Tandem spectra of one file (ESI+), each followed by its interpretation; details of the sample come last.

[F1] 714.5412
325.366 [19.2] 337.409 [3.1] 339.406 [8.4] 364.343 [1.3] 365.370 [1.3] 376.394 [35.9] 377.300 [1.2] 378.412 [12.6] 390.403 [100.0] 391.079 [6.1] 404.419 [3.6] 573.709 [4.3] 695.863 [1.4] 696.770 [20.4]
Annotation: The ion is C40H77NO7P+. A better scan would help confirm this. Much of the strong signal is not assigned to this ion. RT = 3444 s

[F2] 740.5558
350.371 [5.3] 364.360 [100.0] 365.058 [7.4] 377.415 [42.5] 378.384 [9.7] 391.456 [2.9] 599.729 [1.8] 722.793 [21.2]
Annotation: Best ion formula, uncertain: C42H79NO7P+. RT = 3524 s

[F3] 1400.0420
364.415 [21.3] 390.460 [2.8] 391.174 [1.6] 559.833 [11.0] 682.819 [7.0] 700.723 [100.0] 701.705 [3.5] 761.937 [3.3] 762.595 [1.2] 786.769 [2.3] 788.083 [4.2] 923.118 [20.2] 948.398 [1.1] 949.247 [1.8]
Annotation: Best ion formula, uncertain: C78H149N2O14P2+. Another ion of the same compound would help confirm this. Much of the strong signal is not assigned to this ion. RT = 3397 s

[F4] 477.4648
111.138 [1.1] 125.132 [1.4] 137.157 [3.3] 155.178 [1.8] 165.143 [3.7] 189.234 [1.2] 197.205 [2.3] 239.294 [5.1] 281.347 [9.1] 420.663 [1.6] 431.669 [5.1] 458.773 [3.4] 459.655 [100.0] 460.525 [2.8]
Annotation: The ion is C32H61O2+. A better scan would help confirm this. Much of the strong signal is not assigned to this ion. RT = 3452 s

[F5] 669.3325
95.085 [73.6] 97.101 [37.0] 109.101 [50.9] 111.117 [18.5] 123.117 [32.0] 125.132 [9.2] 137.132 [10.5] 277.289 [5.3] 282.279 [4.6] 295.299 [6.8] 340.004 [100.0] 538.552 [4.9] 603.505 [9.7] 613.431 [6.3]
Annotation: Small ions: 137.132 C10H17+, 125.132 C9H17+, 123.117 C9H15+, 111.117 C8H15+, 109.101 C8H13+, 97.101 C7H13+, 95.085 C7H11+. RT = 3427 s

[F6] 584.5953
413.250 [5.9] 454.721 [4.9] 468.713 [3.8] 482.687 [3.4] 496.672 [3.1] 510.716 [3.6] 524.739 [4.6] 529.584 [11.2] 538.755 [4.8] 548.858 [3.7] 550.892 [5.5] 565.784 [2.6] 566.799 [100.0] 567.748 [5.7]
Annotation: Likely inorganic or metal-containing ion. RT = 3507 s

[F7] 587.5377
91.054 [18.3](C7H7+) 93.070 [35.0](C7H9+) 95.085 [100.0](C7H11+) 97.065 [21.7](C6H9O+) 97.101 [28.4](C7H13+) 107.085 [32.6](C8H11+) 109.101 [63.4](C8H13+) 110.104 [20.0] 119.085 [17.3](C9H11+) 121.101 [51.3](C9H13+) 123.116 [19.8](C9H15+) 133.101 [26.0](C10H13+) 135.116 [32.4](C10H15+) 147.116 [17.2](C11H15+)
Annotation: Best ion formula, uncertain: C39H71O3+. RT = 3518 s

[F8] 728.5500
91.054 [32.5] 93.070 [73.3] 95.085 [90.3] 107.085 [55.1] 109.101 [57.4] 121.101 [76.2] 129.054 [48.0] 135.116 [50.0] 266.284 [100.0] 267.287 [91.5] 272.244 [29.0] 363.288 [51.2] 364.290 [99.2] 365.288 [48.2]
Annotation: Small ions: 135.116 C10H15+, 121.101 C9H13+, 109.101 C8H13+, 107.085 C8H11+, 95.085 C7H11+, 93.070 C7H9+, 91.054 C7H7+. RT = 3478 s

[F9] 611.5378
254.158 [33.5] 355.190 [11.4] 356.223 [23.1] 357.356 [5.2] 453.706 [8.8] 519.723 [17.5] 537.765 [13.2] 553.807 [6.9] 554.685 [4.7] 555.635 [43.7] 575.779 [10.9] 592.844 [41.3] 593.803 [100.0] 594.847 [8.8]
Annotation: Likely inorganic or metal-containing ion. RT = 3499 s

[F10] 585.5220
91.054 [29.3](C7H7+) 93.070 [52.7](C7H9+) 95.085 [100.0](C7H11+) 97.065 [20.3](C6H9O+) 105.070 [23.6](C8H9+) 107.085 [31.2](C8H11+) 109.101 [56.4](C8H13+) 119.085 [28.8](C9H11+) 121.101 [41.3](C9H13+) 133.101 [25.3](C10H13+) 135.116 [26.1](C10H15+) 454.459 [29.7] 468.477 [38.7] 482.492 [35.8]
Annotation: Best ion formula, uncertain: C39H69O3+. RT = 3413 s

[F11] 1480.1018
184.073 [100.0](C5H15NO4P+) 185.077 [8.4] 310.288 [5.6] 322.179 [6.7](C21H24NO2+) 506.128 [5.6] 618.098 [7.3] 800.208 [5.5] 1016.392 [6.3] 1233.623 [5.9] 1263.115 [10.1] 1268.320 [16.7] 1269.123 [5.6] 1296.992 [12.1] 1299.807 [5.8]
Annotation: Best ion formula, uncertain: C84H157N2O14P2+. RT = 3519 s

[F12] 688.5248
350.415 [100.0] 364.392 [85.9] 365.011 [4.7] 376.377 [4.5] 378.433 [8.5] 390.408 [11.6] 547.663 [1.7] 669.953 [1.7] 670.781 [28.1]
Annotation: Best ion formula, uncertain: C38H75NO7P+. Much of the strong signal is not assigned to this ion. RT = 3424 s

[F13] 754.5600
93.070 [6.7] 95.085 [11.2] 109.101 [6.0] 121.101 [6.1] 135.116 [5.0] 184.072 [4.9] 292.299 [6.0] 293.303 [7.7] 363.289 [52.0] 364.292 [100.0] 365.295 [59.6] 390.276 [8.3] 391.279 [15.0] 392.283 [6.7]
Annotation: Small ions: 121.101 C9H13+, 109.101 C8H13+, 95.085 C7H11+, 93.070 C7H9+. RT = 3466 s

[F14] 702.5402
364.393 [100.0](C25H50N+) 365.045 [7.2] 390.443 [6.7] 392.443 [24.5] 561.805 [1.6] 684.780 [18.5]
Annotation: Probably PE 34:0, C39H78NO8P, as [M+H-H2O]+. A better scan would help confirm this. RT = 3551 s

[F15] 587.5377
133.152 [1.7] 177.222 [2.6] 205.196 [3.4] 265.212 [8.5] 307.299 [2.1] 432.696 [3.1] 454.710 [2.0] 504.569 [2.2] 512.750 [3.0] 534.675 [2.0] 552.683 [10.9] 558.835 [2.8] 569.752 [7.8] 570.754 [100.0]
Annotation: Likely inorganic or metal-containing ion. RT = 3518 s

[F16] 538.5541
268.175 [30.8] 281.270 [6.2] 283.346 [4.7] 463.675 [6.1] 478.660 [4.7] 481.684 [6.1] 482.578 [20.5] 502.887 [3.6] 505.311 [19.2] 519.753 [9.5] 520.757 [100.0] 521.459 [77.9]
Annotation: The ion is C35H72NO2+. A better scan would help confirm this. RT = 3456 s

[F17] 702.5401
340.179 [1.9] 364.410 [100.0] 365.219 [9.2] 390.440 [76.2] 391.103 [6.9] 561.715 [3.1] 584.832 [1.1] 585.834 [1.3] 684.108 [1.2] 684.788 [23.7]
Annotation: The ion is C39H77NO7P+. A better scan would help confirm this. Much of the strong signal is not assigned to this ion. RT = 3489 s

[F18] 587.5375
93.070 [46.3](C7H9+) 95.085 [100.0](C7H11+) 97.065 [22.9](C6H9O+) 97.101 [28.5](C7H13+) 107.085 [33.0](C8H11+) 109.101 [66.6](C8H13+) 111.117 [21.8](C8H15+) 119.085 [29.5](C9H11+) 121.101 [59.0](C9H13+) 123.117 [23.5](C9H15+) 135.116 [39.8](C10H15+) 279.267 [44.0](C19H35O+) 399.402 [22.3] 587.536 [28.5](C39H71O3+ (precursor))
Annotation: Best ion formula, uncertain: C39H71O3+. RT = 3537 s

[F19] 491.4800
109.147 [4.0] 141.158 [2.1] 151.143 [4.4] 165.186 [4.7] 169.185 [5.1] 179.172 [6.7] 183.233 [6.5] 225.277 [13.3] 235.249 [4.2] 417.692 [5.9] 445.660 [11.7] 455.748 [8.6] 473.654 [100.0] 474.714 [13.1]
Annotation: Best ion formula, uncertain: C33H63O2+. A better scan would help confirm this. Much of the strong signal is not assigned to this ion. RT = 3503 s

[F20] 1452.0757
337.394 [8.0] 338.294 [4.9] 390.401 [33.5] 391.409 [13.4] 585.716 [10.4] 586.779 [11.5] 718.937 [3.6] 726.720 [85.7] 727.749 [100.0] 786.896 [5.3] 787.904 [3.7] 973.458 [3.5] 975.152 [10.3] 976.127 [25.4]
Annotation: Best ion formula, uncertain: C82H153N2O14P2+. Another ion of the same compound would help confirm this. Much of the strong signal is not assigned to this ion. RT = 3416 s

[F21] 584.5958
284.295 [15.6](C18H38NO+) 296.331 [90.6](C20H42N+) 299.318 [17.0] 436.487 [19.8](C30H62N+) 450.503 [20.2](C31H64N+) 464.519 [15.1](C32H66N+) 468.477 [53.3](C30H62NO2+) 482.492 [97.9](C31H64NO2+) 496.508 [100.0](C32H66NO2+ loss of C5H12O) 510.524 [65.4](C33H68NO2+ loss of C4H10O) 524.539 [23.6](C34H70NO2+ loss of C3H8O) 528.367 [19.8] 566.586 [34.2](C37H76NO2+ loss of H2O) 584.597 [71.5](C37H78NO3+ (precursor))
Annotation: Best ion formula, uncertain: C37H78NO3+. RT = 3432 s

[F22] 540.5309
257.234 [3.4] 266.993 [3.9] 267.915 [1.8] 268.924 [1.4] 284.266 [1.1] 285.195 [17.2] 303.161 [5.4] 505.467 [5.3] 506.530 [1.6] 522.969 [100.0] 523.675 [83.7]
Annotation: Likely inorganic or metal-containing ion. RT = 3458 s

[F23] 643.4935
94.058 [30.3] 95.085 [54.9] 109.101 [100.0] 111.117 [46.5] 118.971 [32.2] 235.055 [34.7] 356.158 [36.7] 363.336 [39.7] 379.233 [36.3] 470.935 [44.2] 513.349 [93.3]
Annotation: Best ion formula, uncertain: C40H67O6+. A better scan would help confirm this. RT = 3471 s

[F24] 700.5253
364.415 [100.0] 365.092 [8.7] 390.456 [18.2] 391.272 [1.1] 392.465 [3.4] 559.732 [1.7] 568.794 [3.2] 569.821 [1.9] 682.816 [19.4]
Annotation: Best ion formula, uncertain: C39H75NO7P+. Much of the strong signal is not assigned to this ion. RT = 3443 s

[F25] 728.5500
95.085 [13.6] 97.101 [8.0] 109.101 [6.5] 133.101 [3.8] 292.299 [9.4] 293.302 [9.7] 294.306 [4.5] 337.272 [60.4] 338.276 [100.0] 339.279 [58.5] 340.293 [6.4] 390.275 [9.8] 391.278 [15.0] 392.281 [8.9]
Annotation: Small ions: 109.101 C8H13+, 97.101 C7H13+, 95.085 C7H11+. RT = 3410 s

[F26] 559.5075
91.054 [12.8](C7H7+) 93.070 [39.7](C7H9+) 95.085 [96.5](C7H11+) 97.065 [33.8](C6H9O+) 97.101 [36.1](C7H13+) 105.070 [12.4](C8H9+) 107.085 [37.2](C8H11+) 109.101 [65.0](C8H13+) 121.101 [55.7](C9H13+) 123.117 [26.9](C9H15+) 135.117 [40.1](C10H15+) 147.117 [13.7](C11H15+) 149.132 [15.4](C11H17+) 279.267 [100.0](C19H35O+)
Annotation: Best ion formula, uncertain: C37H67O3+. RT = 3394 s

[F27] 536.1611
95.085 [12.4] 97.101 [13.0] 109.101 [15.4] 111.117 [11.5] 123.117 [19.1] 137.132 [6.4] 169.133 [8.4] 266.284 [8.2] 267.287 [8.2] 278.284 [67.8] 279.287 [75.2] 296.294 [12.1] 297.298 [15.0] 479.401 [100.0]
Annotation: Small ions: 137.132 C10H17+, 123.117 C9H15+, 111.117 C8H15+, 109.101 C8H13+, 97.101 C7H13+, 95.085 C7H11+. RT = 3459 s

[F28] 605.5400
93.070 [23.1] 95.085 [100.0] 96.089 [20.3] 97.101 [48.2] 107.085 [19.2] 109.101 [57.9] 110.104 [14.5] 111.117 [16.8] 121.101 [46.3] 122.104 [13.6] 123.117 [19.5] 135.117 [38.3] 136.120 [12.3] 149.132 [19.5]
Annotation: Small ions: 149.132 C11H17+, 135.117 C10H15+, 123.117 C9H15+, 121.101 C9H13+, 111.117 C8H15+, 109.101 C8H13+, 107.085 C8H11+, 97.101 C7H13+, 95.085 C7H11+, 93.070 C7H9+. Candidate ion formulas, none certain: C39H74O2P+ 0.83. Top candidate: [M+H]+ of C39H73O2P. RT = 3422 s

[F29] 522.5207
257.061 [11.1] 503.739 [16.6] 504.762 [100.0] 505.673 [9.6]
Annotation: Likely inorganic or metal-containing ion. RT = 3458 s

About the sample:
Organism: Homo sapiens
MS platform: LTQ Orbitrap Velos
Method: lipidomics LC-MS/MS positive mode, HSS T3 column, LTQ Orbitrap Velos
Treatment: mock infection
Time: 12 h
Material: primary human airway epithelial cells
Data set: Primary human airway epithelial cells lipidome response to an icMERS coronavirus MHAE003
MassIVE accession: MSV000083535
